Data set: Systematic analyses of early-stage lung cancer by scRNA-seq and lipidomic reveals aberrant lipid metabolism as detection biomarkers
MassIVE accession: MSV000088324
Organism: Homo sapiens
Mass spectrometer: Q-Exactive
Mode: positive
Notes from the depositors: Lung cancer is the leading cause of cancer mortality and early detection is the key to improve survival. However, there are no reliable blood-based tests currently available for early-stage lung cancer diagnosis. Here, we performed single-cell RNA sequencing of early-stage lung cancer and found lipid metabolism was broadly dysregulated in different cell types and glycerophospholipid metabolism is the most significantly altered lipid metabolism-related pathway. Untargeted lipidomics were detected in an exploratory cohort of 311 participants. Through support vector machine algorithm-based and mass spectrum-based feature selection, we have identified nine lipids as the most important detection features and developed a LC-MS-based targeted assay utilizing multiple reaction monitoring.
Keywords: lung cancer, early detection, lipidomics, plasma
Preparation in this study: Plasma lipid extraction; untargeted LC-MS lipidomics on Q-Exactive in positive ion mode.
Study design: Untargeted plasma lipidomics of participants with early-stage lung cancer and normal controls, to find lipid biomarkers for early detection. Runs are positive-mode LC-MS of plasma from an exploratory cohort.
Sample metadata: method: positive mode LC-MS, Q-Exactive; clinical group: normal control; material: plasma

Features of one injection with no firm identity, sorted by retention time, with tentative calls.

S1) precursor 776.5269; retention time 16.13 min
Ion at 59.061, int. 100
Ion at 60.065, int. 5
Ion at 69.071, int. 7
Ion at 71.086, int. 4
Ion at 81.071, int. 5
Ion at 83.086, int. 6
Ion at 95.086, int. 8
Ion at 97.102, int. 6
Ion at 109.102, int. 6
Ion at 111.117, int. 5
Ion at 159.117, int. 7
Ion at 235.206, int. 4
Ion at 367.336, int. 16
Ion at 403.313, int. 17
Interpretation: By mass alone: 109.102 C8H13+, 97.102 C7H13+, 95.086 C7H11+, 83.086 C6H11+, 81.071 C6H9+, 69.071 C5H9+, 59.061 C2H7N2+.

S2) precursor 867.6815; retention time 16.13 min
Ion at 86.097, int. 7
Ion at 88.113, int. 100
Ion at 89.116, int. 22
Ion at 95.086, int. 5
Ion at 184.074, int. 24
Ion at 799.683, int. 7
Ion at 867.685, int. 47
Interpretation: By mass alone: 88.113 C5H14N+, 86.097 C5H12N+.

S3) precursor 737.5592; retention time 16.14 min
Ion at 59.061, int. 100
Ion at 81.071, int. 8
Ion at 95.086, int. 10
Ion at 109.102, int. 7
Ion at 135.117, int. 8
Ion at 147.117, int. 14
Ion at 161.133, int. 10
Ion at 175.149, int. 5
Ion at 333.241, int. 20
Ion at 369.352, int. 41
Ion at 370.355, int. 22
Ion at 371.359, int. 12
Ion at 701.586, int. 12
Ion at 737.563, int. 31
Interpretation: Losses from the precursor: HCl to 701.586. By mass alone: 109.102 C8H13+, 95.086 C7H11+, 81.071 C6H9+, 59.061 C2H7N2+.

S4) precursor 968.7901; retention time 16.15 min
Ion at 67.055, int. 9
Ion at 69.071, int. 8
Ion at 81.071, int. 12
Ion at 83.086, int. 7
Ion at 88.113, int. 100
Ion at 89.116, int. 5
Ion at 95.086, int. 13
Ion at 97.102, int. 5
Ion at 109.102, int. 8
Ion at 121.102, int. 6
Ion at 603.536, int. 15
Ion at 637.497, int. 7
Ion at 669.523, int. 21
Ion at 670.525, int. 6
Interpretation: By mass alone: 121.102 C9H13+, 109.102 C8H13+, 95.086 C7H11+, 88.113 C5H14N+, 83.086 C6H11+, 81.071 C6H9+, 69.071 C5H9+, 67.055 C5H7+.

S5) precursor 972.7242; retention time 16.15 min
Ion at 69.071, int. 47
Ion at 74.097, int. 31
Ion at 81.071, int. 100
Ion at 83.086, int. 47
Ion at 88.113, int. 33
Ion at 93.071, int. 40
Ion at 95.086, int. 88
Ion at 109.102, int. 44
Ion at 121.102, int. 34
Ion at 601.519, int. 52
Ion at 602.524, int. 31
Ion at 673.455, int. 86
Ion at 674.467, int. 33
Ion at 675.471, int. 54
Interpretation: By mass alone: 121.102 C9H13+, 109.102 C8H13+, 95.086 C7H11+, 93.071 C7H9+, 88.113 C5H14N+, 83.086 C6H11+, 81.071 C6H9+, 69.071 C5H9+.

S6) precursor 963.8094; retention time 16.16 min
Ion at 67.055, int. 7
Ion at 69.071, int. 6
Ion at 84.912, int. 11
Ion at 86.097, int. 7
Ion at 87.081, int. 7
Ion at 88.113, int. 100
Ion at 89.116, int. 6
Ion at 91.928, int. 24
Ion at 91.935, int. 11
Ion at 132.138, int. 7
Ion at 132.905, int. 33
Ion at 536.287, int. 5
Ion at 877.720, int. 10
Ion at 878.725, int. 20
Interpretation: Tentative composition C61H107N2O6+. This ion alone may not settle the call.

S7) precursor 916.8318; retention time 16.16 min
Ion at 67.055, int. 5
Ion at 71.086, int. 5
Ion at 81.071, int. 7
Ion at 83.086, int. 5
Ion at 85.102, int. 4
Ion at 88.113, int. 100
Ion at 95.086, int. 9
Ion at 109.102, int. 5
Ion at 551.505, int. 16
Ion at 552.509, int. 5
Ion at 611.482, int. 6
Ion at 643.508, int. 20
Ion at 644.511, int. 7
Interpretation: By mass alone: 109.102 C8H13+, 95.086 C7H11+, 88.113 C5H14N+, 81.071 C6H9+, 71.086 C5H11+.

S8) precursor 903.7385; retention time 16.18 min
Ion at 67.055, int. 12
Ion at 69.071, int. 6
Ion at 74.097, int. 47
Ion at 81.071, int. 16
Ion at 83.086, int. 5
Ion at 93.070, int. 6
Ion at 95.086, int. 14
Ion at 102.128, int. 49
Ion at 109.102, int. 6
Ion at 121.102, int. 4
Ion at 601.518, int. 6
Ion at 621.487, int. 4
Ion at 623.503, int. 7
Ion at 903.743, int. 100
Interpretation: Tentative composition C57H100NaO6+.

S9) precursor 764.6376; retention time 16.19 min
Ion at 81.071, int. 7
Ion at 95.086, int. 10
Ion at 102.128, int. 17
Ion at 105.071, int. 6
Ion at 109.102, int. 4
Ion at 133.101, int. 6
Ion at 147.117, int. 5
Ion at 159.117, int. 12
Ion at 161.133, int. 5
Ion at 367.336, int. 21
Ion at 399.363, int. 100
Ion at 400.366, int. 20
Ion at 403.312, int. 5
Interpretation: By mass alone: 147.117 C11H15+, 133.101 C10H13+, 105.071 C8H9+, 102.128 C6H16N+, 95.086 C7H11+, 81.071 C6H9+.

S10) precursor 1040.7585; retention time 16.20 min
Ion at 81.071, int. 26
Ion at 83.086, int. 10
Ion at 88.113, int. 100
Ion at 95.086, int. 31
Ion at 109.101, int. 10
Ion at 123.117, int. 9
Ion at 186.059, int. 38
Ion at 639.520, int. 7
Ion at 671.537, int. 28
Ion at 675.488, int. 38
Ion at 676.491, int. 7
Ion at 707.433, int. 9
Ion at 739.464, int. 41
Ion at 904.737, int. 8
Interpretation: By mass alone: 123.117 C9H15+, 109.101 C8H13+, 95.086 C7H11+, 88.113 C5H14N+, 83.086 C6H11+, 81.071 C6H9+.

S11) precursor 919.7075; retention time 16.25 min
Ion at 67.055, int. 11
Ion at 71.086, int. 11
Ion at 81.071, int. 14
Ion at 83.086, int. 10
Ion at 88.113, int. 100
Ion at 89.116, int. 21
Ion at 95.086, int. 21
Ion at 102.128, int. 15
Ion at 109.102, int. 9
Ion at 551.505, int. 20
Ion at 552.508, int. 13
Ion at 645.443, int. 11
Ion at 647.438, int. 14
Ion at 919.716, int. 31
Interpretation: By mass alone: 109.102 C8H13+, 102.128 C6H16N+, 95.086 C7H11+, 88.113 C5H14N+, 83.086 C6H11+, 81.071 C6H9+, 71.086 C5H11+, 67.055 C5H7+.

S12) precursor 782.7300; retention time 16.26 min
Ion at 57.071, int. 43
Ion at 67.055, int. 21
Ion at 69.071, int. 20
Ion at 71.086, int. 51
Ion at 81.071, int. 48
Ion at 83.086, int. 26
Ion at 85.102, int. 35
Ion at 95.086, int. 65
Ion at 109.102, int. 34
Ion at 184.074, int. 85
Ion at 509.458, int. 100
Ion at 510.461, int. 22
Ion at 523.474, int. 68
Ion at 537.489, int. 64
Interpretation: By mass alone: 109.102 C8H13+, 95.086 C7H11+, 85.102 C6H13+, 83.086 C6H11+, 81.071 C6H9+, 71.086 C5H11+, 67.055 C5H7+, 57.071 C4H9+.

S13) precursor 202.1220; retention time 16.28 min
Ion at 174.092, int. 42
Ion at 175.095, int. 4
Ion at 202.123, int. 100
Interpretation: Losses from the precursor: C2H4 to 174.092. [M+H]+ of C13H15NO; best candidate, uncertain: 6-ethoxy-2,4-dimethylquinoline, CCOc1ccc2nc(C)cc(C)c2c1.
Candidates for C13H15NO [M+H]+, with the chance of each: 6-ethoxy-2,4-dimethylquinoline, CCOc1ccc2nc(C)cc(C)c2c1: 0.66 | something else: 0.34

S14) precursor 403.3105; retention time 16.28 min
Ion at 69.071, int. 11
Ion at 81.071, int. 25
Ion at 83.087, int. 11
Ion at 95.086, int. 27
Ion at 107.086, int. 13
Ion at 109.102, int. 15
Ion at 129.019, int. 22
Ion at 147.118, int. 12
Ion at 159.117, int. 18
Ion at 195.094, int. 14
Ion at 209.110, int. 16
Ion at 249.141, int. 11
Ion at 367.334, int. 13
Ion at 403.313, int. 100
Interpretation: Losses from the precursor: HCl to 367.334. By mass alone: 147.118 C11H15+, 109.102 C8H13+, 107.086 C8H11+, 95.086 C7H11+, 83.087 C6H11+, 81.071 C6H9+, 69.071 C5H9+.

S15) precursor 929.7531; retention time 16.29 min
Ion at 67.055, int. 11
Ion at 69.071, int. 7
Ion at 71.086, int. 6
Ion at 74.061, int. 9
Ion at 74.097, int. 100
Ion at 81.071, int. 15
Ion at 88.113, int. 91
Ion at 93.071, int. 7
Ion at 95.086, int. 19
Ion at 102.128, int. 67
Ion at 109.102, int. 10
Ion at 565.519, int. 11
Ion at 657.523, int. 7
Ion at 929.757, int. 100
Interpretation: Fragments: 95.086 C7H11+, 81.071 C6H9+. Tentative composition C59H102NaO6+. Much of the strong signal is not assigned to this ion.

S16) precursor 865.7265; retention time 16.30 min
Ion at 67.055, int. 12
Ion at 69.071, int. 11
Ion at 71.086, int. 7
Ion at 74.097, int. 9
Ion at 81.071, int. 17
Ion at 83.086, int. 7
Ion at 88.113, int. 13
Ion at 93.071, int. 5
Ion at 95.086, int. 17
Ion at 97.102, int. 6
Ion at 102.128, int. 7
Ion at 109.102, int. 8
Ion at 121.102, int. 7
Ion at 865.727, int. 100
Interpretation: C54H98NaO6+; most likely C54H98O6 as [M+Na]+. No structure assigned. Likely class: Glycerolipids.

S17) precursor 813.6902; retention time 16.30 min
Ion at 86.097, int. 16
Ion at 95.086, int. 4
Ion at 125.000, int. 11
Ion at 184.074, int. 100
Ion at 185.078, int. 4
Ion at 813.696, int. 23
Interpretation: Tentatively the lipid SM 42:2;O2 (C47H93N2O6P, [M+H]+). A better scan would help confirm this.

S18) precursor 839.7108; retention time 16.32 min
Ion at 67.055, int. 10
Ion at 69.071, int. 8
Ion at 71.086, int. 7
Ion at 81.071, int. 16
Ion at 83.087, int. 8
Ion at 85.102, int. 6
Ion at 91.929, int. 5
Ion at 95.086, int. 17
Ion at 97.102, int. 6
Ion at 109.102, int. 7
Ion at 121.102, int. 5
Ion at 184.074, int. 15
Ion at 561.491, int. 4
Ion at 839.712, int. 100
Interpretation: By mass alone: 109.102 C8H13+, 97.102 C7H13+, 95.086 C7H11+, 83.087 C6H11+, 81.071 C6H9+, 71.086 C5H11+, 69.071 C5H9+, 67.055 C5H7+.

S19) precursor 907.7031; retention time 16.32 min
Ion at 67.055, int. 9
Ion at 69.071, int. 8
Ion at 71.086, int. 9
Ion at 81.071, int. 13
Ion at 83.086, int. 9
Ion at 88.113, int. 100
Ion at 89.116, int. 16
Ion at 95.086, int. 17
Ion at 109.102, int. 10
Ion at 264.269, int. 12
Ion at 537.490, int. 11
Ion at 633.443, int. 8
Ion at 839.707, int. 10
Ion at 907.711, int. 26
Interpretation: By mass alone: 109.102 C8H13+, 95.086 C7H11+, 88.113 C5H14N+, 83.086 C6H11+, 81.071 C6H9+, 71.086 C5H11+, 69.071 C5H9+, 67.055 C5H7+.

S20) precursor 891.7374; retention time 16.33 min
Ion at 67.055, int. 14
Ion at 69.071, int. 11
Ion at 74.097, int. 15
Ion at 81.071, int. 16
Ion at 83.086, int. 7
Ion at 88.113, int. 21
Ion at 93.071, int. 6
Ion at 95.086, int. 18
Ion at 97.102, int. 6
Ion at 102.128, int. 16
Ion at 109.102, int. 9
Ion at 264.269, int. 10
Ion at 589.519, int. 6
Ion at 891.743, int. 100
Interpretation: Composition C56H100NaO6+; not identified further. Likely class: Glycerolipids.

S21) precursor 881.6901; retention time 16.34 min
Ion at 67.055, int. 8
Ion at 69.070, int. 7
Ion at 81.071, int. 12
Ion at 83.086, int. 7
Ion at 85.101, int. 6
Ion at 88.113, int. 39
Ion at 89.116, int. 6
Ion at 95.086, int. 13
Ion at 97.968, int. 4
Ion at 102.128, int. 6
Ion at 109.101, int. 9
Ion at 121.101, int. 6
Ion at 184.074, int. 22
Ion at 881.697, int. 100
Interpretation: By mass alone: 102.128 C6H16N+, 95.086 C7H11+, 88.113 C5H14N+, 85.101 C6H13+, 83.086 C6H11+, 81.071 C6H9+, 69.070 C5H9+, 67.055 C5H7+.

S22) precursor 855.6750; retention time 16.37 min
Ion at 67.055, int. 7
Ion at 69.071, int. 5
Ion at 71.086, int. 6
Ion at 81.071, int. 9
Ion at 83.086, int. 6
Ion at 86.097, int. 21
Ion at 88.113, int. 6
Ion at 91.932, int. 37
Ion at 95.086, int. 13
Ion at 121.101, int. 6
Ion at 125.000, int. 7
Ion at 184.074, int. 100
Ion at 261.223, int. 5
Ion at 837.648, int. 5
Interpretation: By mass alone: 95.086 C7H11+, 88.113 C5H14N+, 86.097 C5H12N+, 83.086 C6H11+, 81.071 C6H9+, 71.086 C5H11+, 69.071 C5H9+, 67.055 C5H7+.

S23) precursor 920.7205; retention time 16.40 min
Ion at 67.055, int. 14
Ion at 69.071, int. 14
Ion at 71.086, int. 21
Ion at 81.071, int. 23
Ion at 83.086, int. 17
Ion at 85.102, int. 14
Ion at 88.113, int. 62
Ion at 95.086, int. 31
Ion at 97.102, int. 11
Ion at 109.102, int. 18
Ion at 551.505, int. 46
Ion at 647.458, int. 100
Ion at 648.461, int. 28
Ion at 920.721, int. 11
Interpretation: By mass alone: 109.102 C8H13+, 95.086 C7H11+, 88.113 C5H14N+, 85.102 C6H13+, 83.086 C6H11+, 81.071 C6H9+, 71.086 C5H11+, 67.055 C5H7+.

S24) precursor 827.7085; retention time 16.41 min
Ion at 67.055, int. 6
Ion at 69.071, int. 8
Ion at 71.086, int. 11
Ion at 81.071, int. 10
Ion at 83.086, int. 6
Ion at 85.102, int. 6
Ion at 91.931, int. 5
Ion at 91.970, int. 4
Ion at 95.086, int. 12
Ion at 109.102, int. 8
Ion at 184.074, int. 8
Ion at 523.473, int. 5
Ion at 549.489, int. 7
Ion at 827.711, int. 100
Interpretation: By mass alone: 109.102 C8H13+, 95.086 C7H11+, 85.102 C6H13+, 83.086 C6H11+, 81.071 C6H9+, 71.086 C5H11+, 69.071 C5H9+, 67.055 C5H7+.

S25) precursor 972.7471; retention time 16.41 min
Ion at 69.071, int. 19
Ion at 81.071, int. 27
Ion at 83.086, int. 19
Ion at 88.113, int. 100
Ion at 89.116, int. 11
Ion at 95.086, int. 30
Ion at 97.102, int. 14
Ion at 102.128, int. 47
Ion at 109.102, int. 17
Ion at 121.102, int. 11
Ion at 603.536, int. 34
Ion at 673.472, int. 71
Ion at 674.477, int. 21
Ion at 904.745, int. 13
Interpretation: By mass alone: 109.102 C8H13+, 102.128 C6H16N+, 97.102 C7H13+, 95.086 C7H11+, 88.113 C5H14N+, 83.086 C6H11+, 81.071 C6H9+, 69.071 C5H9+.

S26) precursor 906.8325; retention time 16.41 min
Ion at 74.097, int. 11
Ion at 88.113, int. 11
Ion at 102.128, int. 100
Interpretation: By mass alone: 102.128 C6H16N+, 88.113 C5H14N+, 74.097 C4H12N+.

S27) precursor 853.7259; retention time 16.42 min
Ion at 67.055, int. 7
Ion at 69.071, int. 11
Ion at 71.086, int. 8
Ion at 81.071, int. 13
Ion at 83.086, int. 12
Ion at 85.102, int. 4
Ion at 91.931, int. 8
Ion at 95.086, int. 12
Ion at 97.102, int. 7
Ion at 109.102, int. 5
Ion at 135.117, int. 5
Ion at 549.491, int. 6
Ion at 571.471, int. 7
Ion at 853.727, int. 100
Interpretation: Tentative composition C53H98NaO6+.

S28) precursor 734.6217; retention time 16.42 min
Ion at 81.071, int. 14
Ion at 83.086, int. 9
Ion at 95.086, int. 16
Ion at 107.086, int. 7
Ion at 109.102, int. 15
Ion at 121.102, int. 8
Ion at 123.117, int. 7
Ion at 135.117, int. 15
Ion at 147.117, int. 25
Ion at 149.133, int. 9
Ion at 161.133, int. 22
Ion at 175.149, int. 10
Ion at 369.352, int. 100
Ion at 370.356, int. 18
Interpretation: By mass alone: 149.133 C11H17+, 147.117 C11H15+, 135.117 C10H15+, 121.102 C9H13+, 109.102 C8H13+, 95.086 C7H11+, 83.086 C6H11+, 81.071 C6H9+.

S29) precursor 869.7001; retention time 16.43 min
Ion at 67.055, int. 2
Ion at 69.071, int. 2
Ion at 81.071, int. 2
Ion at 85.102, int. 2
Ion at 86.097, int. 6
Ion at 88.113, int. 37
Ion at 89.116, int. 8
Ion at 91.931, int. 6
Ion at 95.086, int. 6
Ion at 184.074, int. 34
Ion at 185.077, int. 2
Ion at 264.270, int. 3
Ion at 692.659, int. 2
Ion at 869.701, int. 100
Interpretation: By mass alone: 95.086 C7H11+, 88.113 C5H14N+, 86.097 C5H12N+, 81.071 C6H9+.
